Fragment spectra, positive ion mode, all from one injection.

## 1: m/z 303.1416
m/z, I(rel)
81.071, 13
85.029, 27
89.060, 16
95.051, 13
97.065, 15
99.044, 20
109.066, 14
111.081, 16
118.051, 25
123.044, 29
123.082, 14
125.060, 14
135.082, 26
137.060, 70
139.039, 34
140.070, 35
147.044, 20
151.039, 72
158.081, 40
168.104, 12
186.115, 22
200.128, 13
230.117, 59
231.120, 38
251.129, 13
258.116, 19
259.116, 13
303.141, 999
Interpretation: Fragments with one fitting formula: 111.081 C7H11O+, 99.044 C5H7O2+, 97.065 C6H9O+, 89.060 C4H9O2+, 85.029 C4H5O2+, 81.071 C6H9+. Possible markers: 89.060 (polyethylene glycol unit). No formula scored well. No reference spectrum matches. tR 2.0 min.

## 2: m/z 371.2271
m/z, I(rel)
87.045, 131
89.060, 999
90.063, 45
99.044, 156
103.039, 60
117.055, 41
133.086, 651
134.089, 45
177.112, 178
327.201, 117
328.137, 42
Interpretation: [M+H]+ of C16H34O9, probably Octaethylene glycol, OCCOCCOCCOCCOCCOCCOCCOCCO. Likely class: Organooxygen compounds. tR 2.1 min.
Annotated peaks: m/z 87.045 C4H7O2+; m/z 89.060 C4H9O2+ from *CCOCCO; m/z 99.044 C5H7O2+; m/z 103.039 C4H7O3+; m/z 117.055 C5H9O3+; m/z 177.112 C8H17O4+ from *CCOCCOCCOCCO; m/z 327.201 C14H31O8+ (loss of C2H4O)
Candidates for C16H34O9 [M+H]+, with the chance of each: Octaethylene glycol, OCCOCCOCCOCCOCCOCCOCCOCCO: 0.89; something else: 0.11

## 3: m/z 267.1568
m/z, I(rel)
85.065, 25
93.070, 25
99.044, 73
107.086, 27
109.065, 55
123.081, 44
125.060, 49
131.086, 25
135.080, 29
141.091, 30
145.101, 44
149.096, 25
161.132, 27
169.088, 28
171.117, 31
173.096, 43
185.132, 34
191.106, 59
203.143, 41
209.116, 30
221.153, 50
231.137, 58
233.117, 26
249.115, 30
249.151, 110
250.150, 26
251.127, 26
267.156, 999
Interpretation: C13H24NaO4+; most likely C13H24O4 as [M+Na]+. No structure assigned. A better scan would help confirm this. tR 2.2 min.
Annotated peaks: m/z 85.065 C5H9O+; m/z 93.070 C7H9+; m/z 99.044 C5H7O2+; m/z 107.086 C8H11+; m/z 109.065 C7H9O+; m/z 123.081 C8H11O+; m/z 125.060 C7H9O2+; m/z 131.086 C10H11+; m/z 135.080 C9H11O+; m/z 141.091 C8H13O2+; m/z 145.101 C11H13+; m/z 149.096 C10H13O+; m/z 161.132 C12H17+; m/z 171.117 C13H15+ (loss of H9NaO4); m/z 209.116 C10H18NaO3+ (loss of C3H6O); m/z 267.156 C13H24NaO4+ (precursor)

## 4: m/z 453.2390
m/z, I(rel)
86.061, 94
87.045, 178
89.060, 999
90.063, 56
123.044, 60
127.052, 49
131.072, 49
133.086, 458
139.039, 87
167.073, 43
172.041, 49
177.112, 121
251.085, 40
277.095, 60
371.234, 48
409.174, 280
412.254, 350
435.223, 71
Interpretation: Fragments with one fitting formula: 123.044 C7H7O2+, 89.060 C4H9O2+, 87.045 C4H7O2+. Possible markers: 89.060 (polyethylene glycol unit). No formula scored well. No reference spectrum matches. tR 2.0 min.

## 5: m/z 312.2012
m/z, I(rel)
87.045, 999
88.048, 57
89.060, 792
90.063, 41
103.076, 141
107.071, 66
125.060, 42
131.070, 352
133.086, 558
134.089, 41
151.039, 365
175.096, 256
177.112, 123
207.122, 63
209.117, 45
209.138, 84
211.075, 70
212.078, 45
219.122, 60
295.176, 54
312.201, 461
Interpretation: C13H30NO7+; most likely C13H26O7 as [M+NH4]+. No structure assigned. tR 2.1 min.
Annotated peaks: m/z 87.045 C4H7O2+; m/z 89.060 C4H9O2+; m/z 103.076 C5H11O2+; m/z 107.071 C4H11O3+; m/z 125.060 C7H9O2+; m/z 131.070 C6H11O3+; m/z 151.039 C8H7O3+; m/z 177.112 C8H17O4+; m/z 207.122 C9H19O5+; m/z 209.117 C12H17O3+; m/z 209.138 C9H21O5+; m/z 219.122 C10H19O5+ (loss of C3H11NO2); m/z 295.176 C13H27O7+ (loss of NH3); m/z 312.201 C13H30NO7+ (precursor)
Candidates for C13H26O7 [M+NH4]+, with the chance of each: COCCOCCOCCOCCOCCC(=O)OC: 0.29; OCCOCCOCCOCCOCCOCC1CO1: 0.04; COCCOCCOCCOCCOCCOCC=O: 0.04; something else: 0.63

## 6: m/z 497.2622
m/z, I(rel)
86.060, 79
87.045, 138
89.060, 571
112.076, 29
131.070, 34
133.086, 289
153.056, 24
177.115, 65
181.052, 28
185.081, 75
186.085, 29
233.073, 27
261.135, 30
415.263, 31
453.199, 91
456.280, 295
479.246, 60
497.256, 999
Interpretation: Fragments with one fitting formula: 112.076 C6H10NO+, 89.060 C4H9O2+, 87.045 C4H7O2+, 86.060 C4H8NO+. Possible markers: 89.060 (polyethylene glycol unit). No formula scored well. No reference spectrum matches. tR 2.1 min.

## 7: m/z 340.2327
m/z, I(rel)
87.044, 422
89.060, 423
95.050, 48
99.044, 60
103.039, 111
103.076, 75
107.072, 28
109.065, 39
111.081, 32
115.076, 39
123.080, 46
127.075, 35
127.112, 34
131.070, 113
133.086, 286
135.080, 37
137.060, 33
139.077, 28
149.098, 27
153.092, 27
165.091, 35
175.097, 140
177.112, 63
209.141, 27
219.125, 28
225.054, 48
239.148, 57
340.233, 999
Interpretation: C15H34NO7+; most likely C15H30O7 as [M+NH4]+. No structure assigned. tR 2.1 min.
Annotated peaks: m/z 87.044 C4H7O2+; m/z 89.060 C4H9O2+; m/z 95.050 C6H7O+; m/z 99.044 C5H7O2+; m/z 103.039 C4H7O3+; m/z 103.076 C5H11O2+; m/z 109.065 C7H9O+; m/z 111.081 C7H11O+; m/z 115.076 C6H11O2+; m/z 123.080 C8H11O+; m/z 127.075 C7H11O2+; m/z 127.112 C8H15O+; m/z 131.070 C6H11O3+; m/z 135.080 C9H11O+; m/z 137.060 C8H9O2+; m/z 139.077 C8H11O2+; m/z 165.091 C10H13O2+; m/z 175.097 C8H15O4+; m/z 177.112 C8H17O4+; m/z 239.148 C10H23O6+; m/z 340.233 C15H34NO7+ (precursor)

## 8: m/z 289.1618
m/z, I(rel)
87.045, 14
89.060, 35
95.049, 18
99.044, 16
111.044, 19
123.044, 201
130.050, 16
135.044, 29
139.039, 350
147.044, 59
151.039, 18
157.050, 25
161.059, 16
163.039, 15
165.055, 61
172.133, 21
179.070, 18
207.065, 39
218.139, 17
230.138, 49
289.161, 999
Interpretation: Ion formula C12H26NaO6+; adduct and structure open. Another ion of the same compound would help confirm this. tR 2.0 min.

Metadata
Source given for the study: environmental samples
MS platform: Q Exactive
This injection: material: surface swab; setting: roommates apartment; extract: 50% ethanol swab
Dataset: MS Human Habitat Group 4
